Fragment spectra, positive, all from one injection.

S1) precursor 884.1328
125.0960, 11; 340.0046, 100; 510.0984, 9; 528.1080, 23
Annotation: Ion formula probably C25H41N7O20P3S+. A better scan would help confirm this. It comes off at 21.9 min.

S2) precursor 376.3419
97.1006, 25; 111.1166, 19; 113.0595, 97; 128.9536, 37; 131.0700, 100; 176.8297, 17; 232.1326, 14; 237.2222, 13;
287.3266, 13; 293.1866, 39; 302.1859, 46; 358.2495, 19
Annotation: Small ions: 131.0700 C6H11O3+, 113.0595 C6H9O2+, 111.1166 C8H15+, 97.1006 C7H13+. No formula scored well. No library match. It comes off at 24.4 min.

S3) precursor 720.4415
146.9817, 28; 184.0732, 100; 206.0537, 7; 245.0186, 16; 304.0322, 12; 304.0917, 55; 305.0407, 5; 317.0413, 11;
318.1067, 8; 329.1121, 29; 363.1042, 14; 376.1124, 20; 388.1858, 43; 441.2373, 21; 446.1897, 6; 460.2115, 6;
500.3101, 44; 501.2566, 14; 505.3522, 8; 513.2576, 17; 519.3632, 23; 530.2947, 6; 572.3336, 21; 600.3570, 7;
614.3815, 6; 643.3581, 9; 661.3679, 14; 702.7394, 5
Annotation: Mass differences fit C3H9N to 661.3679. Ranked ion formulas (unconfirmed): C36H63N3NaO10+ (94% of fragment height). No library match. It comes off at 22.8 min.

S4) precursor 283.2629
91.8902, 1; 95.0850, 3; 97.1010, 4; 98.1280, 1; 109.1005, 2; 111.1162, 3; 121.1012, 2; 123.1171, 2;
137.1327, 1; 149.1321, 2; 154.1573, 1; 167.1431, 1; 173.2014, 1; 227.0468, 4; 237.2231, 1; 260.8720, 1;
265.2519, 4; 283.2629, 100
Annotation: Mass differences fit H2O to 265.2519. Fragment formulas: 265.2519 C18H33O+, 97.1010 C7H13+. The ion is C18H35O2+. It comes off at 23.7 min.

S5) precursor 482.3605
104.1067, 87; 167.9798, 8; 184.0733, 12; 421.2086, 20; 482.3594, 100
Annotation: Fragment formulas: 184.0733 C5H15NO4P+, 104.1067 C5H14NO+. Probably LPC O-16:0, C24H52NO6P, as [M+H]+. It comes off at 22.5 min.

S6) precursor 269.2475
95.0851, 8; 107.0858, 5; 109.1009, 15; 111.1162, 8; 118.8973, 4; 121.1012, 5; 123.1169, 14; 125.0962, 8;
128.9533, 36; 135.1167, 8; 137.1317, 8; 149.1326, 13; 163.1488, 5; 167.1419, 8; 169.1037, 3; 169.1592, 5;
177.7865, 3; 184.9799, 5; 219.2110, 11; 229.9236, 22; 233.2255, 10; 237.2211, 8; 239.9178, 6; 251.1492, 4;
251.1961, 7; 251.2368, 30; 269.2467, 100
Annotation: Mass differences fit H2O to 251.2368, CH4O to 237.2211, 2 H2O to 233.2255. Fragments: 251.2368 C17H31O+, 219.2110 C16H27+, 123.1169 C9H15+, 109.1009 C8H13+. Ion C17H33O2+, likely [M+H]+ of C17H32O2; structure open. It comes off at 21.8 min.

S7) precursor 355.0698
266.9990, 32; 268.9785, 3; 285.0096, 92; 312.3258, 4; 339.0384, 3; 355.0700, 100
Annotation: Reads as siloxane background ion. It comes off at 22.4 min.

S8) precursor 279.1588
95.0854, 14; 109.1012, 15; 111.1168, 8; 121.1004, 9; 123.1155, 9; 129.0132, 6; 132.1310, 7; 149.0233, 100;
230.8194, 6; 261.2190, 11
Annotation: Ion C16H23O4+, likely [M+H]+ of C16H22O4; structure open. It comes off at 23.9 min.
Structure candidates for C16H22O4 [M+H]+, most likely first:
  0.30 Dibutyl phthalate, CCCCOC(=O)c1ccccc1C(=O)OCCCC
  0.07 Diisobutyl phthalate, CC(C)COC(=O)c1ccccc1C(=O)OCC(C)C
  0.05 MEHP, CCCCC(CC)COC(=O)c1ccccc1C(=O)O
  0.58 not listed

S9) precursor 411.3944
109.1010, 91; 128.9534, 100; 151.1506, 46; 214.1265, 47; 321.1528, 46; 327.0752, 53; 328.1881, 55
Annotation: Ion formula probably C25H51N2O2+. A better scan would help confirm this. It comes off at 24.3 min.

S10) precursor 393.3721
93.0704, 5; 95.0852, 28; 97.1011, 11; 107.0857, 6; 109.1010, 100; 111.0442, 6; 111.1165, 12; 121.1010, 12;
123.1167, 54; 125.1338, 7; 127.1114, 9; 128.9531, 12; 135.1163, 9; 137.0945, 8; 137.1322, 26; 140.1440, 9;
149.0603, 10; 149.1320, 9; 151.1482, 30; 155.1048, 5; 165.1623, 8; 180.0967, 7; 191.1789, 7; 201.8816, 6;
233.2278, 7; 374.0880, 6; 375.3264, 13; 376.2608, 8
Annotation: Ion formula probably C26H49O2+. It comes off at 23.1 min.

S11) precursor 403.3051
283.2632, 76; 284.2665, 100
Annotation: The ion is C22H43O6+. A better scan would help confirm this. It comes off at 22.5 min.

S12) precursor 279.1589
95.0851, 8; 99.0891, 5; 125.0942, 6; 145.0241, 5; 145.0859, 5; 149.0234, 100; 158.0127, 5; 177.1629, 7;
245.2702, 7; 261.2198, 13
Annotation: Fragment formulas: 149.0234 C8H5O3+, 95.0851 C7H11+. Ion C16H23O4+, likely [M+H]+ of C16H22O4; structure open. Likely class: Benzene and substituted derivatives. It comes off at 22.6 min.
Structure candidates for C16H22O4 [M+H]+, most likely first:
  0.30 Dibutyl phthalate, CCCCOC(=O)c1ccccc1C(=O)OCCCC
  0.07 Diisobutyl phthalate, CC(C)COC(=O)c1ccccc1C(=O)OCC(C)C
  0.05 MEHP, CCCCC(CC)COC(=O)c1ccccc1C(=O)O
  0.58 not listed

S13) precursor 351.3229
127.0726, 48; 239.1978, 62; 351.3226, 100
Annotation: Ion C19H39N6+, likely [M+H]+ of C19H38N6; structure open. It comes off at 22.6 min.
Structure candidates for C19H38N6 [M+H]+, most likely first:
  0.18 CC(C)(C)CC(C)(C)Nc1nc(N)nc(NC(C)(C)CC(C)(C)C)n1 (in silico)
  0.82 not listed

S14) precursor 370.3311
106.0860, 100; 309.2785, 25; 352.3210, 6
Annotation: Fragments: 352.3210 C22H42NO2+, 309.2785 C20H37O2+, 106.0860 C4H12NO2+. Probably FA 18:1 amide of diethanolamine, C22H43NO3, as [M+H]+. It comes off at 23.1 min.

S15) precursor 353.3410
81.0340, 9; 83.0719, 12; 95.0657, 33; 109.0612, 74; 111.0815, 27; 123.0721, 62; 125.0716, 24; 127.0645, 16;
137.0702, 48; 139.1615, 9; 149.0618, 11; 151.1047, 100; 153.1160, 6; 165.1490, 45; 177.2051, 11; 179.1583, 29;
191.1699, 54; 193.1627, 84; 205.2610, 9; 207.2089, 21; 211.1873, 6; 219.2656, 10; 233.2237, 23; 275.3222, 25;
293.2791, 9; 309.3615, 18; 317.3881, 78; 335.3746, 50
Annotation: Ion formula probably C23H45O2+. A better scan would help confirm this. Some main peaks are unassigned, so the spectrum may be mixed. It comes off at 24.2 min.

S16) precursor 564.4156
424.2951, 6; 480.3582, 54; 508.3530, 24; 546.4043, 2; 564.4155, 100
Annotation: Mass differences fit C4H8 to 508.3530. Fragments: 508.3530 C31H46N3O3+, 480.3582 C30H46N3O2+, 424.2951 C26H38N3O2+. Ion formula probably C35H54N3O3+. It comes off at 24.1 min.

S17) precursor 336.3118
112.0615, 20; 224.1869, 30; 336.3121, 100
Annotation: [M+H]+ of C19H37N5; best candidate, uncertain: CC(C)(C)CC(C)(C)Nc1ncnc(NC(C)(C)CC(C)(C)C)n1. Likely class: Triazines. It comes off at 23.7 min.
Structure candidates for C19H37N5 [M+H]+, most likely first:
  0.51 CC(C)(C)CC(C)(C)Nc1ncnc(NC(C)(C)CC(C)(C)C)n1
  0.06 2-N,4-N-bis(2-ethylhexyl)-1,3,5-triazine-2,4-diamine, CCCCC(CC)CNc1ncnc(NCC(CC)CCCC)n1
  0.03 CCC(C)(C)C(C)(C)Nc1ncnc(NC(C)(C)C(C)(C)CC)n1
  0.40 not listed

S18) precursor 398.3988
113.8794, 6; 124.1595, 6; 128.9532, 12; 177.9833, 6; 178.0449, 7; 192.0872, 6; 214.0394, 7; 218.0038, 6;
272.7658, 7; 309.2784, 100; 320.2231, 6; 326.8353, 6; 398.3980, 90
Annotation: Ion formula probably C25H52NO2+. A better scan would help confirm this. It comes off at 24.3 min.

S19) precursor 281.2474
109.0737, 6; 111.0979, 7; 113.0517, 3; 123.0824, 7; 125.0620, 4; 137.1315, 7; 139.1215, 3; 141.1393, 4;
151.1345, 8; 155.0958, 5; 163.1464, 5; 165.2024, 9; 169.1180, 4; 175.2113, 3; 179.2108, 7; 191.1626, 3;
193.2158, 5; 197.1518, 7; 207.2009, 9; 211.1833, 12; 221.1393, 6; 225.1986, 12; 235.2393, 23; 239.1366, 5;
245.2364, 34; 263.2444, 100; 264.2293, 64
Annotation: Ion formula probably C18H33O2+. Some main peaks are unassigned, so the spectrum may be mixed. It comes off at 21.8 min.

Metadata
Source: Homo sapiens
Instrument: LTQ Orbitrap Velos
Preparation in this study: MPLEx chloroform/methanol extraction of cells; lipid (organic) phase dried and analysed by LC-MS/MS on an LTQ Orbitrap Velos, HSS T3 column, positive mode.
Material: primary lung fibroblasts
Time: 24 h
Method: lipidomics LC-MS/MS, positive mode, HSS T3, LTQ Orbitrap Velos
Treatment: icMERS-CoV infection
Dataset: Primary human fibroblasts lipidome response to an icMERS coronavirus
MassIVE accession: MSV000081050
